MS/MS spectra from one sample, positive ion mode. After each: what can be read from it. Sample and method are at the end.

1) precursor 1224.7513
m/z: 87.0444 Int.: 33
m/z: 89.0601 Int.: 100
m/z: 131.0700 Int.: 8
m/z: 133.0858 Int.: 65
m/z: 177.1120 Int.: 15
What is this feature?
Ion C54H114NO28+, likely [M+NH4]+ of C54H110O28; structure open. (p = 0.76). Retention time: 633 s.
Peak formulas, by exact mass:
177.1120: C8H17O4+
131.0700: C6H11O3+
89.0601: C4H9O2+
87.0444: C4H7O2+
Possible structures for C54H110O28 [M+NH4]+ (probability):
heptacosaethylene glycol, OCCOCCOCCOCCOCCOCCOCCOCCOCCOCCOCCOCCOCCOCCOCCOCCOCCOCCOCCOCCOCCOCCOCCOCCOCCOCCOCCO (0.43)
not listed (0.57)

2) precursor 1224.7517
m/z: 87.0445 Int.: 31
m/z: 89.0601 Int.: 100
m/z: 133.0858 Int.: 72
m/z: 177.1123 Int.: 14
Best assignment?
Ion C54H114NO28+, likely [M+NH4]+ of C54H110O28; structure open. (p = 0.76). Retention time: 632 s.
Peak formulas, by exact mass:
177.1123: C8H17O4+
89.0601: C4H9O2+
87.0445: C4H7O2+
Possible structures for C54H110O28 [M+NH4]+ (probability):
heptacosaethylene glycol, OCCOCCOCCOCCOCCOCCOCCOCCOCCOCCOCCOCCOCCOCCOCCOCCOCCOCCOCCOCCOCCOCCOCCOCCOCCOCCOCCO (0.43)
not listed (0.57)

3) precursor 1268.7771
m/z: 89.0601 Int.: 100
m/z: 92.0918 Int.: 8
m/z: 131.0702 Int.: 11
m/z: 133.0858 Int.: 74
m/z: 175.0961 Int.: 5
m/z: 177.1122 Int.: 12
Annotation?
[M+NH4]+ of C56H114O29; best candidate, uncertain: OCCOCCOCCOCCOCCOCCOCCOCCOCCOCCOCCOCCOCCOCCOCCOCCOCCOCCOCCOCCOCCOCCOCCOCCOCCOCCOCCOCCO. (p = 0.51). Retention time: 634 s.
Peak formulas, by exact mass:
177.1122: C8H17O4+
131.0702: C6H11O3+
89.0601: C4H9O2+
Possible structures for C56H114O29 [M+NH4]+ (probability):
OCCOCCOCCOCCOCCOCCOCCOCCOCCOCCOCCOCCOCCOCCOCCOCCOCCOCCOCCOCCOCCOCCOCCOCCOCCOCCOCCOCCO (0.51)
not listed (0.49)

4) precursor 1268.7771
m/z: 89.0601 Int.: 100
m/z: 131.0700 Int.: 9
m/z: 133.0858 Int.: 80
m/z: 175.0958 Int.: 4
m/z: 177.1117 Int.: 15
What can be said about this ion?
[M+NH4]+ of C56H114O29; best candidate, uncertain: OCCOCCOCCOCCOCCOCCOCCOCCOCCOCCOCCOCCOCCOCCOCCOCCOCCOCCOCCOCCOCCOCCOCCOCCOCCOCCOCCOCCO. (p = 0.51). Retention time: 635 s.
Peak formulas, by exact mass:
131.0700: C6H11O3+
89.0601: C4H9O2+
Possible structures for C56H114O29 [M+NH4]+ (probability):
OCCOCCOCCOCCOCCOCCOCCOCCOCCOCCOCCOCCOCCOCCOCCOCCOCCOCCOCCOCCOCCOCCOCCOCCOCCOCCOCCOCCO (0.51)
not listed (0.49)

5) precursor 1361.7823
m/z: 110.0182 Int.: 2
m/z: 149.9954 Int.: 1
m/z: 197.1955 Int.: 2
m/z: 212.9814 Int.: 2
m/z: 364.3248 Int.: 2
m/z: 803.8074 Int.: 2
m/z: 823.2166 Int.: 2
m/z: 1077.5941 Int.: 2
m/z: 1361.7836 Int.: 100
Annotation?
Ion formula probably C60H122NaO31+. This ion alone may not settle the call. Retention time: 636 s.

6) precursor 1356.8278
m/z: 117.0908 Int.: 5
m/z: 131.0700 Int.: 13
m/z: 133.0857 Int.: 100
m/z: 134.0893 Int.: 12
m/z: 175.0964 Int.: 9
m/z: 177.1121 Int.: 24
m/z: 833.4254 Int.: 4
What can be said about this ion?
Ion C60H126NO31+, likely [M+NH4]+ of C60H122O31; structure open. (p = 0.74). Retention time: 633 s.
Peak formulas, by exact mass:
177.1121: C8H17O4+
175.0964: C8H15O4+
131.0700: C6H11O3+
117.0908: C6H13O2+
Possible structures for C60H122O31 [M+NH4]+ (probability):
OCCOCCOCCOCCOCCOCCOCCOCCOCCOCCOCCOCCOCCOCCOCCOCCOCCOCCOCCOCCOCCOCCOCCOCCOCCOCCOCCOCCOCCOCCO (0.46)
not listed (0.54)

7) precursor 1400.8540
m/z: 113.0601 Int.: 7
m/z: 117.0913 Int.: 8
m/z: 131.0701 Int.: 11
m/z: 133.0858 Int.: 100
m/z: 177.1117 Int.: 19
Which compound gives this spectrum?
By mass alone: 117.0913 C6H13O2+, 113.0601 C6H9O2+. Retention time: 635 s.

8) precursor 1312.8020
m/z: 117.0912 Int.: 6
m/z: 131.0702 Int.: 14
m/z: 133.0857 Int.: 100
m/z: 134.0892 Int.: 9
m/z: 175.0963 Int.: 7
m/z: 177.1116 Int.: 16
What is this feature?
Ion C58H122NO30+, likely [M+NH4]+ of C58H118O30; structure open. (p = 0.80). Retention time: 633 s.
Peak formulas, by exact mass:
175.0963: C8H15O4+
131.0702: C6H11O3+
117.0912: C6H13O2+
Possible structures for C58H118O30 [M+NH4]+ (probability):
OCCOCCOCCOCCOCCOCCOCCOCCOCCOCCOCCOCCOCCOCCOCCOCCOCCOCCOCCOCCOCCOCCOCCOCCOCCOCCOCCOCCOCCO (0.46)
not listed (0.54)

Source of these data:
Sample origin: Theonella swinhoei
Instrument: Q Exactive
Preparation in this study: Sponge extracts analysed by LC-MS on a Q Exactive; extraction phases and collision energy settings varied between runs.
Data set: Theonella swinhoei (white chemotype)
MassIVE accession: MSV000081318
